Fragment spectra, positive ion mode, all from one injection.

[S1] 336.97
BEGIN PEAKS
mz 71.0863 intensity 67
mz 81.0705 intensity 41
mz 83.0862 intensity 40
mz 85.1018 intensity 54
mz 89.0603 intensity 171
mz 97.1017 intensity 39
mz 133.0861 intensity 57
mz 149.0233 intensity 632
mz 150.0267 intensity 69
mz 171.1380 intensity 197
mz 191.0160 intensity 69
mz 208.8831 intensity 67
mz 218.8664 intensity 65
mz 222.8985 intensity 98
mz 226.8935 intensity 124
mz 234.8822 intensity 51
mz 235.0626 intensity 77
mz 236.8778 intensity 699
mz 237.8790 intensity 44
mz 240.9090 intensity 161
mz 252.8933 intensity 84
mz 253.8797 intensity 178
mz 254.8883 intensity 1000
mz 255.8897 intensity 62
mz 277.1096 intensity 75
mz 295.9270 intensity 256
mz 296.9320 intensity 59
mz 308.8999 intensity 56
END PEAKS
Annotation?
Small ions: 89.0603 C4H9O2+, 85.1018 C6H13+, 71.0863 C5H11+. No confident formula. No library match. tR 1427 s.

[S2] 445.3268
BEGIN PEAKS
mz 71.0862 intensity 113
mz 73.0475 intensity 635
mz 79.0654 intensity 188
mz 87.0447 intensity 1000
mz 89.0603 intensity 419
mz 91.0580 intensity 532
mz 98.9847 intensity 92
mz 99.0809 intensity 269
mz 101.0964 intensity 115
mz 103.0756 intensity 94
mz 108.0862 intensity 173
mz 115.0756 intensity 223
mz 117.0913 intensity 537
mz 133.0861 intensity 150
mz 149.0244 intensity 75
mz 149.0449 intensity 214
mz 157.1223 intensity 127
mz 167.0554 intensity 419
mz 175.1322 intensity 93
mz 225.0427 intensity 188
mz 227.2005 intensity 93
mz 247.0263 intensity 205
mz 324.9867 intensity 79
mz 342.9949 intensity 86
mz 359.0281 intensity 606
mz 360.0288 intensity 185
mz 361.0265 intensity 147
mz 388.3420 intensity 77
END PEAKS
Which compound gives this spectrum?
Small ions: 117.0913 C6H13O2+, 115.0756 C6H11O2+, 103.0756 C5H11O2+, 101.0964 C6H13O+, 99.0809 C6H11O+, 89.0603 C4H9O2+, 87.0447 C4H7O2+, 71.0862 C5H11+. No confident formula. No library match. tR 1430 s.

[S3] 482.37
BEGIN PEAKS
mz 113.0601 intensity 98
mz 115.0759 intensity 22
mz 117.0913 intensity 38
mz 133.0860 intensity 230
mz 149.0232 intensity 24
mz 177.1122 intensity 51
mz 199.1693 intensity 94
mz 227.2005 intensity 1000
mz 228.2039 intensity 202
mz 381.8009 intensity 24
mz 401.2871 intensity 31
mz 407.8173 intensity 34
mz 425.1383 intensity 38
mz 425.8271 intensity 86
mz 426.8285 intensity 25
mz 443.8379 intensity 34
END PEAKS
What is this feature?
Small ions: 113.0601 C6H9O2+. No confident formula. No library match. tR 1429 s.

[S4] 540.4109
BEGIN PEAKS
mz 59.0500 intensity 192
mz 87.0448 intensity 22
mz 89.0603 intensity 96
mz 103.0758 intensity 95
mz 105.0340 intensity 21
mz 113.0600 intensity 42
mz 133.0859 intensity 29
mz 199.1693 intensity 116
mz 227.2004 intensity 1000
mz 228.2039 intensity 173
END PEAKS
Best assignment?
Small ions: 103.0758 C5H11O2+, 89.0603 C4H9O2+, 59.0500 C3H7O+. No confident formula. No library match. tR 1421 s.

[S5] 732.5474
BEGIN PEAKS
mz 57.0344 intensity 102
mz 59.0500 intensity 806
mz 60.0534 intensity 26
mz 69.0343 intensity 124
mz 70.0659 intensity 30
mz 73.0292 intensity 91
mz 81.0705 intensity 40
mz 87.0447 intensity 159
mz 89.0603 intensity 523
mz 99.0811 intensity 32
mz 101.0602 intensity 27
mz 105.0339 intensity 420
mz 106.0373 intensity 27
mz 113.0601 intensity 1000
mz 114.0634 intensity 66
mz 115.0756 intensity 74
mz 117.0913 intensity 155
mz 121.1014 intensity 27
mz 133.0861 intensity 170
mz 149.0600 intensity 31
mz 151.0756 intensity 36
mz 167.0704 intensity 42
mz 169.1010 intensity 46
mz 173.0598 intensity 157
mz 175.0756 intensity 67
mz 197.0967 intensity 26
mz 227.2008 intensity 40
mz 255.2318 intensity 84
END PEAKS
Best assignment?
Small ions: 117.0913 C6H13O2+, 115.0756 C6H11O2+, 113.0601 C6H9O2+, 89.0603 C4H9O2+, 87.0447 C4H7O2+, 73.0292 C3H5O2+, 69.0343 C4H5O+, 59.0500 C3H7O+. No confident formula. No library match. tR 1425 s.

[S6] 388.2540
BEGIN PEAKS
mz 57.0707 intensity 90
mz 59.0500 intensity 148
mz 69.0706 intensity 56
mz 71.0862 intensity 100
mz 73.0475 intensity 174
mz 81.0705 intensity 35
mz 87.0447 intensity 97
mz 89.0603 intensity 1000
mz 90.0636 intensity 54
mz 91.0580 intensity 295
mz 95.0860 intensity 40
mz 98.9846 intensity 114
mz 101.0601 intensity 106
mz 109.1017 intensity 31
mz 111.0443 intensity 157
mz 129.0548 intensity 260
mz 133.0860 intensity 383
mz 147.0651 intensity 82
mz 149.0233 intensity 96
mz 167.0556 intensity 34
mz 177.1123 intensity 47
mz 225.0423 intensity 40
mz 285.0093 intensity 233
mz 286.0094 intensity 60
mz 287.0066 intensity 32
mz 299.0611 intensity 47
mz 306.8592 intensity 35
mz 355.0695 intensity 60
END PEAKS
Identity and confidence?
Small ions: 129.0548 C6H9O3+, 111.0443 C6H7O2+, 101.0601 C5H9O2+, 89.0603 C4H9O2+, 87.0447 C4H7O2+, 71.0862 C5H11+, 69.0706 C5H9+, 59.0500 C3H7O+. No confident formula. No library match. tR 1421 s.

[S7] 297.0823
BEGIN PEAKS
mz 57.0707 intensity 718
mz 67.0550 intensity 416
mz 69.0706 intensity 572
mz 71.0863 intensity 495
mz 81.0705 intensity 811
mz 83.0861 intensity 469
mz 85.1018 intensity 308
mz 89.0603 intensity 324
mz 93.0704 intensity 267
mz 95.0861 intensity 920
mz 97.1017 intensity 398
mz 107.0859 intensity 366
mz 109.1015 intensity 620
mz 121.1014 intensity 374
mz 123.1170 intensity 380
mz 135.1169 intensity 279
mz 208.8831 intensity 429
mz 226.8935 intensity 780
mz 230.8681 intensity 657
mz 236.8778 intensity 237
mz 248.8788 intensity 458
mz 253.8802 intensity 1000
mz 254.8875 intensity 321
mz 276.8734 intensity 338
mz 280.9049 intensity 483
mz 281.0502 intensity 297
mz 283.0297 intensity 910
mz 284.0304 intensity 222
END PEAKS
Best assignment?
Small ions: 95.0861 C7H11+, 93.0704 C7H9+, 89.0603 C4H9O2+, 85.1018 C6H13+, 83.0861 C6H11+, 81.0705 C6H9+, 71.0863 C5H11+, 69.0706 C5H9+, 67.0550 C5H7+, 57.0707 C4H9+. No confident formula. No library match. tR 1429 s.

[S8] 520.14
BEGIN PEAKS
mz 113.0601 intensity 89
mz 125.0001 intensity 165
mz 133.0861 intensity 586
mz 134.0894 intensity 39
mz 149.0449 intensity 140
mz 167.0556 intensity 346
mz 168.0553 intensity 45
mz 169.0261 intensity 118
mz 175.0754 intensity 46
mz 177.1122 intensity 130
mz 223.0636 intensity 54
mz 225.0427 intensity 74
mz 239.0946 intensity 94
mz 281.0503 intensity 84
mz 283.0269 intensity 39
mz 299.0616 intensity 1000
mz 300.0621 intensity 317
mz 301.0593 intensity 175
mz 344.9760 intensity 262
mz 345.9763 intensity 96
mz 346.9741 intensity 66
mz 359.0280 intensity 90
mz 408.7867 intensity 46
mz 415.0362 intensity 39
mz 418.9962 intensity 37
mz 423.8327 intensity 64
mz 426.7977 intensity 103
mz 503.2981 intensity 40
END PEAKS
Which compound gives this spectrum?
Likely siloxane background ion. Confidence 0.95. tR 1429 s.

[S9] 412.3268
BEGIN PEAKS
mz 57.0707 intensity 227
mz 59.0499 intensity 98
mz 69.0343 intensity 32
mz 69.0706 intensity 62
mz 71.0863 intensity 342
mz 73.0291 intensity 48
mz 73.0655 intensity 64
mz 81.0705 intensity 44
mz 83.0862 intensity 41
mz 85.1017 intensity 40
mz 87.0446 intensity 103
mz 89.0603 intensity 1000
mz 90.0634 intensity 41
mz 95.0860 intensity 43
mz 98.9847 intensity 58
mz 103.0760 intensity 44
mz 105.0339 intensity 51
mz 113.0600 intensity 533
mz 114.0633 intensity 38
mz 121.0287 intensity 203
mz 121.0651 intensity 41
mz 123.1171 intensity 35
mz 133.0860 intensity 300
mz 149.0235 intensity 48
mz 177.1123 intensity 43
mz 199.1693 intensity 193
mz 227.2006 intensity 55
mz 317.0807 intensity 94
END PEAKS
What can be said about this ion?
Small ions: 113.0600 C6H9O2+, 89.0603 C4H9O2+, 87.0446 C4H7O2+, 73.0655 C4H9O+, 71.0863 C5H11+, 69.0706 C5H9+, 59.0499 C3H7O+, 57.0707 C4H9+. No confident formula. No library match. tR 1421 s.

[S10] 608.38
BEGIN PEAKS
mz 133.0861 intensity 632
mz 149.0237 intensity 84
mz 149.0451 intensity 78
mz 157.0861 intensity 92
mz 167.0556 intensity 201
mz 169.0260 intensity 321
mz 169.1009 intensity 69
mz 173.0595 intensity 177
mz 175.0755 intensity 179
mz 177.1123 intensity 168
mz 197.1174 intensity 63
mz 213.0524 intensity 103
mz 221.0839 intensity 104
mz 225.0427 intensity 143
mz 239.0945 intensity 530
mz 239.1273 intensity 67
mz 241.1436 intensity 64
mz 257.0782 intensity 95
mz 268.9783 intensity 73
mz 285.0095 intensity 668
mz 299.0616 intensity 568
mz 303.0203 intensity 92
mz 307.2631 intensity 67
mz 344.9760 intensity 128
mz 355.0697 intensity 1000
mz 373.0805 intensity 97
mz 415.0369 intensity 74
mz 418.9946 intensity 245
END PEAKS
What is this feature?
Likely siloxane background ion. Confidence 0.95. tR 1426 s.

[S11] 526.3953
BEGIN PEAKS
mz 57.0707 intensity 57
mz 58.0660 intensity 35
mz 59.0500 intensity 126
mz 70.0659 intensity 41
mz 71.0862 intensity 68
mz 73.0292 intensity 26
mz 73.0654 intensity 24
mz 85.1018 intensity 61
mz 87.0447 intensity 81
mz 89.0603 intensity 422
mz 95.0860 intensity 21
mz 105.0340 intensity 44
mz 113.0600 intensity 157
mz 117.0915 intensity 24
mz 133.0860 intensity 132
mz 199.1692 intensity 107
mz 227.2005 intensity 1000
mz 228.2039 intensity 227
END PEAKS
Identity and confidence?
Small ions: 113.0600 C6H9O2+, 89.0603 C4H9O2+, 87.0447 C4H7O2+, 85.1018 C6H13+, 71.0862 C5H11+, 59.0500 C3H7O+, 57.0707 C4H9+. No confident formula. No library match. tR 1421 s.

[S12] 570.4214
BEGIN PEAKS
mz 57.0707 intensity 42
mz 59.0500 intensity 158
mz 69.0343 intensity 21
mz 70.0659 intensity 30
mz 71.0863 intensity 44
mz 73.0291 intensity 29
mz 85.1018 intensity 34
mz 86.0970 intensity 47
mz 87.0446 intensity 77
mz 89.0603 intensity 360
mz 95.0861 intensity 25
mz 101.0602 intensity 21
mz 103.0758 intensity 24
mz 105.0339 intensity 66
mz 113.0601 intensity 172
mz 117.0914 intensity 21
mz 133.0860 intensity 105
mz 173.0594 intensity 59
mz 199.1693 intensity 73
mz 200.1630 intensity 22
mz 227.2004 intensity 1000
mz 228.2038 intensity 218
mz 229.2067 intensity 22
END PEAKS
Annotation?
Small ions: 113.0601 C6H9O2+, 89.0603 C4H9O2+, 87.0446 C4H7O2+, 59.0500 C3H7O+. No confident formula. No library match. tR 1421 s.

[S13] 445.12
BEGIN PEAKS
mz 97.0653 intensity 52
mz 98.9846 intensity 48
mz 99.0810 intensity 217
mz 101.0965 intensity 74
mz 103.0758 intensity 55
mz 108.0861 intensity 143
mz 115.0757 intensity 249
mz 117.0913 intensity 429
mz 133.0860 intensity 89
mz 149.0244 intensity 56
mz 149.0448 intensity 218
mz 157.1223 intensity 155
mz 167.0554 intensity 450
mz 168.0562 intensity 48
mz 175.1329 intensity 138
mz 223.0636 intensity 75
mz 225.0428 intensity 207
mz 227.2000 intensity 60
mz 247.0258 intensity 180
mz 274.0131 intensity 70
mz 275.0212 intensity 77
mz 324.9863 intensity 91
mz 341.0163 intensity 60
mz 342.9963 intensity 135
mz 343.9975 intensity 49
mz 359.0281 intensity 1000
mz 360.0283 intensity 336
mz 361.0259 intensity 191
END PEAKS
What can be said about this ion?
Likely siloxane background ion. Confidence 0.95. tR 1423 s.

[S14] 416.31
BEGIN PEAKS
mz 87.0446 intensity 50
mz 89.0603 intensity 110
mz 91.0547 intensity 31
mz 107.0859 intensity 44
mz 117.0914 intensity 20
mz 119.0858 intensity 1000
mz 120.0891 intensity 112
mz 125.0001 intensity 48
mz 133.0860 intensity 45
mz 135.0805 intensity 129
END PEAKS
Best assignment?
Small ions: 119.0858 C9H11+, 89.0603 C4H9O2+, 87.0446 C4H7O2+. No confident formula. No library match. tR 1428 s.

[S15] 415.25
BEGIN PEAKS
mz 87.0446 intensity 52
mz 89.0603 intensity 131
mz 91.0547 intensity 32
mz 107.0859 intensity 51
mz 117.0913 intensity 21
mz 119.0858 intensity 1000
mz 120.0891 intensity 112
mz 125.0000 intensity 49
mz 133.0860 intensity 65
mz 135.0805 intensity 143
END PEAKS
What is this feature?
Small ions: 119.0858 C9H11+, 107.0859 C8H11+, 89.0603 C4H9O2+, 87.0446 C4H7O2+. No confident formula. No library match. tR 1429 s.

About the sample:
Organism: Theonella swinhoei
Acquired on: Q Exactive
Study design: Extracts of whole Theonella swinhoei (yellow chemotype) sponge were compared with two Entotheonella-enriched cell fractions obtained by differential centrifugation. The aim is to link the sponge's polyketides and modified peptides to the Entotheonella symbiont.
Sample: material: whole sponge; strain: yellow chemotype
Data set: Theonella swinhoei (yellow chemotype) and Entotheonella enriched cell fractions
Repository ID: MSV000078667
